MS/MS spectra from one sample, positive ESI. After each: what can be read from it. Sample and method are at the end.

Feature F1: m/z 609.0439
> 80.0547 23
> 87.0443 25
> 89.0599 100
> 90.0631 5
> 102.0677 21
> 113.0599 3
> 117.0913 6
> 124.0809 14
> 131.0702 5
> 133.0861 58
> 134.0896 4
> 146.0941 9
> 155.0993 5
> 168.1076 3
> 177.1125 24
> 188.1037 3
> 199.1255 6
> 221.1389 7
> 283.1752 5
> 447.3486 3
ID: Small ions: 133.0861 C6H13O3+, 117.0913 C6H13O2+, 89.0599 C4H9O2+, 87.0443 C4H7O2+. Possible markers: 133.0861 (polyethylene glycol unit), 89.0599 (polyethylene glycol unit). RT = 7.4 min

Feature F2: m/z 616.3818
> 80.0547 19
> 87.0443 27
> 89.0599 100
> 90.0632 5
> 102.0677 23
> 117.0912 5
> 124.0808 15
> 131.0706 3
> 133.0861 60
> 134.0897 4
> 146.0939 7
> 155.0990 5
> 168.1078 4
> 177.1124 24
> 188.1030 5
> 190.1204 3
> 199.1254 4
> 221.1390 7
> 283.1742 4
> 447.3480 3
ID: Small ions: 133.0861 C6H13O3+, 117.0912 C6H13O2+, 89.0599 C4H9O2+, 87.0443 C4H7O2+. Possible markers: 133.0861 (polyethylene glycol unit), 89.0599 (polyethylene glycol unit). RT = 7.4 min

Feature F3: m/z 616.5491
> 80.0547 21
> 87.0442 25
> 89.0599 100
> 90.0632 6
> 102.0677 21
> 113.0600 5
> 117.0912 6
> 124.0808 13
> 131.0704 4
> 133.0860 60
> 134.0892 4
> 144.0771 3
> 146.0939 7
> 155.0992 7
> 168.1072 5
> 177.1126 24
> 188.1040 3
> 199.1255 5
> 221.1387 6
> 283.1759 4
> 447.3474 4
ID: Small ions: 133.0860 C6H13O3+, 117.0912 C6H13O2+, 89.0599 C4H9O2+, 87.0442 C4H7O2+. Possible markers: 133.0860 (polyethylene glycol unit), 89.0599 (polyethylene glycol unit). RT = 7.4 min

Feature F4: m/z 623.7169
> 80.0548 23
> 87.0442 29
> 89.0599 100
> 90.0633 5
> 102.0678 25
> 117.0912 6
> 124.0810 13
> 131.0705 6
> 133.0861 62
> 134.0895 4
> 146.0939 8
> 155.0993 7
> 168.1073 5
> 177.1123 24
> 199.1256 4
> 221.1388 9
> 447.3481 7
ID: Small ions: 133.0861 C6H13O3+, 131.0705 C6H11O3+, 117.0912 C6H13O2+, 89.0599 C4H9O2+, 87.0442 C4H7O2+. Possible markers: 133.0861 (polyethylene glycol unit), 89.0599 (polyethylene glycol unit). RT = 7.4 min

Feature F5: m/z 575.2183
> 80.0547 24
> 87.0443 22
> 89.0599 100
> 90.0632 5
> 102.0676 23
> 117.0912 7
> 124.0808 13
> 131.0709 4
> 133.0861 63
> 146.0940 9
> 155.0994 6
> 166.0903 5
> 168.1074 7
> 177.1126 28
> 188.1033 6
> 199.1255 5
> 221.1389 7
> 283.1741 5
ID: Small ions: 133.0861 C6H13O3+, 117.0912 C6H13O2+, 89.0599 C4H9O2+, 87.0443 C4H7O2+. Possible markers: 133.0861 (polyethylene glycol unit), 89.0599 (polyethylene glycol unit). RT = 7.5 min

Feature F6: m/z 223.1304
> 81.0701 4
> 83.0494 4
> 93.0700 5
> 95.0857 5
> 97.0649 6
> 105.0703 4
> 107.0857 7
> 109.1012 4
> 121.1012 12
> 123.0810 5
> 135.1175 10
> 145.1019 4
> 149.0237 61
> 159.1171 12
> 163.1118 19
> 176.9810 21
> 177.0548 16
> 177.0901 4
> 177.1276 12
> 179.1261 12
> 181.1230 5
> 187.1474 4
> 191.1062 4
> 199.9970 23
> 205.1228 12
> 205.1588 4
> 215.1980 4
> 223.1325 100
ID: Small ions: 109.1012 C8H13+, 97.0649 C6H9O+, 95.0857 C7H11+, 83.0494 C5H7O+, 81.0701 C6H9+. RT = 7.5 min

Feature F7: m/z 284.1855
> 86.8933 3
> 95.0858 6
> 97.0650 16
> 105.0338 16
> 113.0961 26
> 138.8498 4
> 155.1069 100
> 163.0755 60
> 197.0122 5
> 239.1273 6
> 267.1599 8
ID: Ion C15H26NO4+, likely [M+NH4]+ of C15H22O4; structure open. RT = 7.6 min.
Peak formulas, by exact mass: 267.1599: C15H23O4+ loss of NH3; 239.1273: C13H19O4+ loss of C2H7N; 155.1069: C9H15O2+ loss of C6H11NO2; 113.0961: C7H13O+ loss of C8H13NO3; 105.0338: C7H5O+ loss of C8H21NO3; 97.0650: C6H9O+ loss of C9H17NO3; 95.0858: C7H11+ loss of C8H15NO4

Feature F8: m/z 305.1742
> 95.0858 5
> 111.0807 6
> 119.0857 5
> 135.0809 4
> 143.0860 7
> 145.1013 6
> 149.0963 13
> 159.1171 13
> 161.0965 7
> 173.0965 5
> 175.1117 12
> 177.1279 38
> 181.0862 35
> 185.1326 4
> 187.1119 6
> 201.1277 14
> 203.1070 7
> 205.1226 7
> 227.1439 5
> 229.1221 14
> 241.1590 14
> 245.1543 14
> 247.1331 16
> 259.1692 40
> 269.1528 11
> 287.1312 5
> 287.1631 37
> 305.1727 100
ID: Mass differences fit H2O to 287.1631, CH2O2 to 259.1692, C2H4O2 to 245.1543, CH2O2 + H2O to 241.1590. Small ions: 159.1171 C12H15+, 149.0963 C10H13O+, 145.1013 C11H13+, 143.0860 C11H11+, 135.0809 C9H11O+, 119.0857 C9H11+, 111.0807 C7H11O+, 95.0858 C7H11+. RT = 7.6 min

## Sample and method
Source given for the study: environmental samples
Instrument: Q-Exactive
Preparation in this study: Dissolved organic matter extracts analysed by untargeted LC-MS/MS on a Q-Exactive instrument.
Method: Q-Exactive LC-MS/MS
Material: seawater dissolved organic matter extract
Study: DOM Scripps Pier - 02162016
